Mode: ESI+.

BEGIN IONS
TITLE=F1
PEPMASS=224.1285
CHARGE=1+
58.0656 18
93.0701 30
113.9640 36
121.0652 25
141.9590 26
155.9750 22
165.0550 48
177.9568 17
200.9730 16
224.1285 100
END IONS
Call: The ion is C12H18NO3+. Retention time: 30 s.

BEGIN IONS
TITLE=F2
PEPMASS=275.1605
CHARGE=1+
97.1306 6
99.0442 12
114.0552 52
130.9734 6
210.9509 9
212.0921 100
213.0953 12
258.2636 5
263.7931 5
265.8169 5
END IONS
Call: Tentative formulas, best first: C12H23N2O5+ (43% of fragment height). Low-mass fragments fit 114.0552 C5H8NO2+, 99.0442 C5H7O2+. Retention time: 31 s.

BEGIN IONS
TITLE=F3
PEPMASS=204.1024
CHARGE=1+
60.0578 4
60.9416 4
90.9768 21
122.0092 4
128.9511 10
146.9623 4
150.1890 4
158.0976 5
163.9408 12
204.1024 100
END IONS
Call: Best ion formula, uncertain: C12H14NO2+. Retention time: 31 s.

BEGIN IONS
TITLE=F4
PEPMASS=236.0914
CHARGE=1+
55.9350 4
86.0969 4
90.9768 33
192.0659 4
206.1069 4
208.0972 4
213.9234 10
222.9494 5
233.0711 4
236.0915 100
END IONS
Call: Precursor loses CO to 208.0972. Low-mass fragments fit 86.0969 C5H12N+. Retention time: 32 s.

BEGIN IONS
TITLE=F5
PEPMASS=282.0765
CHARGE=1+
210.0555 7 C13H8NO2+ loss of C3H4O2
210.0919 4 C14H12NO+ loss of C2O3
238.0866 86 C15H12NO2+ loss of CO2
239.0900 14
282.0765 100 precursor
END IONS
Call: Likely formula C16H11NO4 ([M+H]+, ion C16H12NO4+). Estimated probability 0.82. Retention time: 34 s.

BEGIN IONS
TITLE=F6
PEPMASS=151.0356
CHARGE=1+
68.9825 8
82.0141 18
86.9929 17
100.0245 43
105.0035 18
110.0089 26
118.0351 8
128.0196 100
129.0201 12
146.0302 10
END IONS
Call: Probably not a sample metabolite as such: magnesium adduct ion, MgC5H7N2O2+. Estimated probability 0.79. Retention time: 36 s.

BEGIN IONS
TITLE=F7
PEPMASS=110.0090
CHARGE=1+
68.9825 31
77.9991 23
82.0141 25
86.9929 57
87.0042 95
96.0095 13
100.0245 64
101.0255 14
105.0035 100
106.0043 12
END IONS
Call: Probably not a sample metabolite as such: magnesium adduct ion, MgC3H4NO2+. Estimated probability 0.96. Retention time: 36 s.

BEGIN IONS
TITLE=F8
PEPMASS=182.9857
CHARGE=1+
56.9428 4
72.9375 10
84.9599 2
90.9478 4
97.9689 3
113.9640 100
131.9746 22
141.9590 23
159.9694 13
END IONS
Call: Reads as inorganic or metal-containing ion. Estimated probability 0.80. Retention time: 36 s.

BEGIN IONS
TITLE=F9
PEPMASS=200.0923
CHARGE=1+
87.0442 11 C4H7O2+
115.9796 9
126.0917 80 C7H12NO+ loss of C2H2O3
128.9511 38
131.9747 22
135.9458 12
146.9618 13
154.0865 100 C8H12NO2+ loss of CH2O2
155.0900 10
158.9615 14
END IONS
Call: Likely formula C9H13NO4 ([M+H]+, ion C9H14NO4+). Estimated probability 0.74. Retention time: 38 s.
Ranked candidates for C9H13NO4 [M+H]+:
  4-(2,6-dioxopiperidin-1-yl)butanoic acid, O=C(O)CCCN1C(=O)CCCC1=O: 0.12
  something else: 0.88

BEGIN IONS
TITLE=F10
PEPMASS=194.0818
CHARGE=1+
58.0656 2 C3H8N+
89.0598 3 C4H9O2+
126.9724 1
130.0172 1
135.0444 8 C8H7O2+ loss of C2H5NO
149.9618 1
172.9780 1
176.0709 13 C10H10NO2+ loss of H2O
177.0743 2
194.0817 100 precursor
END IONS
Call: Best ion formula, uncertain: C10H12NO3+. Estimated probability 0.53. Retention time: 39 s.

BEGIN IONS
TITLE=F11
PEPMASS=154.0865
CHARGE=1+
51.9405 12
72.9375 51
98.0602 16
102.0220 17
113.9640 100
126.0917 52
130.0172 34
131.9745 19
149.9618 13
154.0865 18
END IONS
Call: Best ion formula, uncertain: C8H12NO2+. Another ion of the same compound would help confirm this. Some main peaks are unassigned, so the spectrum may be mixed. Retention time: 39 s.

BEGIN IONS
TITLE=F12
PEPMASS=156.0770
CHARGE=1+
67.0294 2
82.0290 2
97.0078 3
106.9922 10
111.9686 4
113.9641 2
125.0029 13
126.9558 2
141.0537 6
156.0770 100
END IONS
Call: Likely formula C6H9N3O2 ([M+H]+, ion C6H10N3O2+). Retention time: 41 s.

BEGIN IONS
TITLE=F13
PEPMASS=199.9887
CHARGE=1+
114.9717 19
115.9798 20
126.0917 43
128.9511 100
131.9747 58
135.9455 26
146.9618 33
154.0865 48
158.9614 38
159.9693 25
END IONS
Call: Reads as inorganic or metal-containing ion. Estimated probability 0.80. Retention time: 45 s.

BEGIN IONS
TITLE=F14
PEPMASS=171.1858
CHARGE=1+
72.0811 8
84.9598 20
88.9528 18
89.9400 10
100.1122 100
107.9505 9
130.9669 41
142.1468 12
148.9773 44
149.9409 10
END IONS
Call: Best ion formula, uncertain: C10H23N2+. Some main peaks are unassigned, so the spectrum may be mixed. Retention time: 48 s.

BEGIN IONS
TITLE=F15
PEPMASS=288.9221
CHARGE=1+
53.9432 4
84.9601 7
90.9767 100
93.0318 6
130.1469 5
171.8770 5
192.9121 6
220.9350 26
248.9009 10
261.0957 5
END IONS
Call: Reads as inorganic or metal-containing ion. Estimated probability 0.80. Retention time: 49 s.

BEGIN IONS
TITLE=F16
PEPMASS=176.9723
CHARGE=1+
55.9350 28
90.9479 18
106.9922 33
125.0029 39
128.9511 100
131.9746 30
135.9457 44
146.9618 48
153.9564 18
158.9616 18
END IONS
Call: Reads as inorganic or metal-containing ion. Estimated probability 0.80. Retention time: 54 s.

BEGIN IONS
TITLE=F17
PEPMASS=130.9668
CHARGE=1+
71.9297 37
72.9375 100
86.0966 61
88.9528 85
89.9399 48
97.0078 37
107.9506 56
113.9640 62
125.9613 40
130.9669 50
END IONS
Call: Probably not a sample metabolite as such: iron adduct ion, FeC2H5NO2+. Estimated probability 0.97. Retention time: 56 s.

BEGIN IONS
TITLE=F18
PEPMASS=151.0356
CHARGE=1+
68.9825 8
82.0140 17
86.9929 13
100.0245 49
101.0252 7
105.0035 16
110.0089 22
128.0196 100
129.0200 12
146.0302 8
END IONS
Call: Probably not a sample metabolite as such: magnesium adduct ion, MgC5H7N2O2+. Estimated probability 0.79. Retention time: 56 s.

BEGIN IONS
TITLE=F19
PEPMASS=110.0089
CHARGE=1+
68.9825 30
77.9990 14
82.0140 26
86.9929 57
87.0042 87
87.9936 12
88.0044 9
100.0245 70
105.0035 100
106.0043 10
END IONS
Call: Probably not a sample metabolite as such: magnesium adduct ion, MgC3H4NO2+. Estimated probability 0.96. Retention time: 57 s.

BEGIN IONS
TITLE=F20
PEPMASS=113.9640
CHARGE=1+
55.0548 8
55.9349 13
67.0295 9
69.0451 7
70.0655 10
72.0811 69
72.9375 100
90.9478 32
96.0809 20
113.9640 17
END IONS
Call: Probably not a sample metabolite as such: iron adduct ion, FeC2H4NO+. A better scan would help confirm this. Estimated probability 0.95. Retention time: 58 s.

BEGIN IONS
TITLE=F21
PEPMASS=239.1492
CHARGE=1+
60.0812 7
84.9599 28
89.0598 100 C4H9O2+
91.8928 7
97.9740 6
100.9292 6
133.0863 46 C6H13O3+
134.0893 6
135.0445 8
216.9508 18
END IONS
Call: [M+H]+ of C10H22O6, probably pentaethylene glycol, OCCOCCOCCOCCOCCO. Estimated probability 0.83. Retention time: 61 s.
Ranked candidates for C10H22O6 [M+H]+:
  pentaethylene glycol, OCCOCCOCCOCCOCCO: 0.83
  something else: 0.17

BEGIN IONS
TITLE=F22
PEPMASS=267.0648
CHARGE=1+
158.0714 60 C9H8N3+
170.2168 7
213.0777 31 C11H9N4O+ loss of H3ClO
214.0854 34 C11H10N4O+•
222.0437 26 C10H9ClN3O+ loss of CH3NO
246.7715 8
249.0540 100 C11H10ClN4O+ loss of H2O
250.0571 9
253.7456 8
267.0651 16 precursor
END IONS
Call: Likely formula C11H11ClN4O2 ([M+H]+, ion C11H12ClN4O2+). Estimated probability 0.70. Retention time: 61 s.

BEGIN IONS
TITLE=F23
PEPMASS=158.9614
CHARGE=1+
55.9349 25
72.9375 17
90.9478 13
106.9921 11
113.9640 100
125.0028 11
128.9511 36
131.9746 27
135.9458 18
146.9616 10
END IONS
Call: Reads as inorganic or metal-containing ion. Estimated probability 0.80. Retention time: 62 s.

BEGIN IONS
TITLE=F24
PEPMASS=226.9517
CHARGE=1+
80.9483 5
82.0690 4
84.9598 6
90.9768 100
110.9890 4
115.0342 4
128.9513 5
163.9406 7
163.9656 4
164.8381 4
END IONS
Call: Reads as inorganic or metal-containing ion. Estimated probability 0.80. Retention time: 62 s.

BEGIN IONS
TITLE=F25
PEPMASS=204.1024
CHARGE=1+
90.9768 1
176.1074 23 C11H14NO+ loss of CO
177.1107 2
204.1024 100 precursor
END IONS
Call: Best ion formula, uncertain: C12H14NO2+. Estimated probability 0.87. Retention time: 62 s.

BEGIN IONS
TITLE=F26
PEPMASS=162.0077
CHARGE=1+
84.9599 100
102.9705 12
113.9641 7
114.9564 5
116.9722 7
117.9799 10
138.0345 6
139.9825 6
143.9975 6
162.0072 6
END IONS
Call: Reads as inorganic or metal-containing ion. Estimated probability 0.80. Retention time: 62 s.

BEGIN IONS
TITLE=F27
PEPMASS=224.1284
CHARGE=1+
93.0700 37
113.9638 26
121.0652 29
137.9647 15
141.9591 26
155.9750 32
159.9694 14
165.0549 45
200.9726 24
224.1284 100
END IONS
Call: The ion is C12H18NO3+. Retention time: 63 s.

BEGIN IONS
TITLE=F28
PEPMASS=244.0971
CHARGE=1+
56.0219 2
56.0585 2
144.1572 2
215.0245 2
221.9314 3
226.0865 32 C14H12NO2+ loss of H2O
227.0899 5
228.1901 2
236.9162 2
244.0970 100 precursor
END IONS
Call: Likely formula C14H13NO3 ([M+H]+, ion C14H14NO3+). Estimated probability 0.87. Retention time: 63 s.

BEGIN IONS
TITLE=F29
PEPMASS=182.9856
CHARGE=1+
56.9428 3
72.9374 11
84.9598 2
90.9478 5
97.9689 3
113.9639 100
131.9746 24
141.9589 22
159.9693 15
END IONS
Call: Reads as inorganic or metal-containing ion. Estimated probability 0.80. Retention time: 67 s.

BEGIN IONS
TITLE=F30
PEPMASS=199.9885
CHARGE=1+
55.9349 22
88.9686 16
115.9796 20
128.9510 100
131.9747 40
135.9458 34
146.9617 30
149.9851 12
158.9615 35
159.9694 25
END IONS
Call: Reads as inorganic or metal-containing ion. Estimated probability 0.80. Retention time: 68 s.

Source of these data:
Instrument: Q Exactive
Study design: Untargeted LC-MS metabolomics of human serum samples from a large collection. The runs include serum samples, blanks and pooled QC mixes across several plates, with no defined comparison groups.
Run type: pooled QC
Study: U19 T1000 Serum Untargeted Metabolomics
Keywords: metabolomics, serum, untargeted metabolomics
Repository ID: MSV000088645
